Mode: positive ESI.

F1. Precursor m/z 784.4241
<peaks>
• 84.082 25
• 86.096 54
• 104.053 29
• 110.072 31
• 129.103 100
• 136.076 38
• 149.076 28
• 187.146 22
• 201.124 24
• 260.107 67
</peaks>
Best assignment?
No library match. No confident formula. Small ions: 136.076 C8H10NO+, 86.096 C5H12N+. Commonly read as 136.076 (tyrosine immonium), 86.096 (leucine or isoleucine immonium), though other structures fit. Retention time: 238 s.

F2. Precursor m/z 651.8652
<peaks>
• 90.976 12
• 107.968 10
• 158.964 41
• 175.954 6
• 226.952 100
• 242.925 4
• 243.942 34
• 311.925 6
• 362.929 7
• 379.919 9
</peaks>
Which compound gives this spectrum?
Likely inorganic or metal-containing ion. Retention time: 730 s.

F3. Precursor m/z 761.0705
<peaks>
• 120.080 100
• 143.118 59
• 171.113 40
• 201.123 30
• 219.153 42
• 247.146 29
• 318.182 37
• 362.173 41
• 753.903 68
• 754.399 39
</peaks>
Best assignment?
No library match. No confident formula. Retention time: 233 s.

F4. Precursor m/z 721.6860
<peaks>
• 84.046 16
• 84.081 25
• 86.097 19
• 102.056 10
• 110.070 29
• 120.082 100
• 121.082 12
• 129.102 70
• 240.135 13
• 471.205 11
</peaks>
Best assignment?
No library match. No confident formula. Small ions: 120.082 C8H10N+, 86.097 C5H12N+, 84.081 C5H10N+. Commonly read as 120.082 (phenylalanine immonium), 86.097 (leucine or isoleucine immonium), 84.081 (lysine or pipecolate immonium), though other structures fit. Retention time: 266 s.

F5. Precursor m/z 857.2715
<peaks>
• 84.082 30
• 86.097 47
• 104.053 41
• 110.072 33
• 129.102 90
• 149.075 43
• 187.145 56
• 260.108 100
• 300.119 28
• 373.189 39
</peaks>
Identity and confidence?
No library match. No confident formula. Small ions: 86.097 C5H12N+, 84.082 C5H10N+. Commonly read as 86.097 (leucine or isoleucine immonium), 84.082 (lysine or pipecolate immonium), though other structures fit. Retention time: 240 s.

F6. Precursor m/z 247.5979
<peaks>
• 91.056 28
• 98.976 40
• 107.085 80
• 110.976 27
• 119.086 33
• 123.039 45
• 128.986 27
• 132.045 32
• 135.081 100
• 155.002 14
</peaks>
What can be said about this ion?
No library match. No confident formula. Retention time: 349 s.

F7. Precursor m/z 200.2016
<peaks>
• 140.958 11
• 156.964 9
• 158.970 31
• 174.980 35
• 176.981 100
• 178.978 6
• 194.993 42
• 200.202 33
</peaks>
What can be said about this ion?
Ion formula C12H26NO+; adduct and structure open. A better scan would help confirm this. Some main peaks are unassigned, so the spectrum may be mixed. Retention time: 368 s.

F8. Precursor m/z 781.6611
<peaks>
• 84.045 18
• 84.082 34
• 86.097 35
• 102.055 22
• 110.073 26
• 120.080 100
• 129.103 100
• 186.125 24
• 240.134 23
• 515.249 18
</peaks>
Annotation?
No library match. No confident formula. Small ions: 120.080 C8H10N+, 102.055 C4H8NO2+, 86.097 C5H12N+, 84.082 C5H10N+, 84.045 C4H6NO+. Commonly read as 120.080 (phenylalanine immonium), 86.097 (leucine or isoleucine immonium), 84.082 (lysine or pipecolate immonium), though other structures fit. Retention time: 267 s.

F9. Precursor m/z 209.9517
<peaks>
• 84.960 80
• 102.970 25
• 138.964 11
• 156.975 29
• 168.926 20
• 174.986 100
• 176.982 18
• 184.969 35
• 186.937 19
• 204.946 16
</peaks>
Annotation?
Likely inorganic or metal-containing ion. Retention time: 746 s.

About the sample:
Organism or sample type: Mus musculus
MS platform: impact
Preparation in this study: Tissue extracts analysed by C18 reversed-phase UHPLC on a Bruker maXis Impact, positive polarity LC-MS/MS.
Treatment: GBS colonization
Method: C18 RP-UHPLC positive maXis Impact
Material: vagina
Accession: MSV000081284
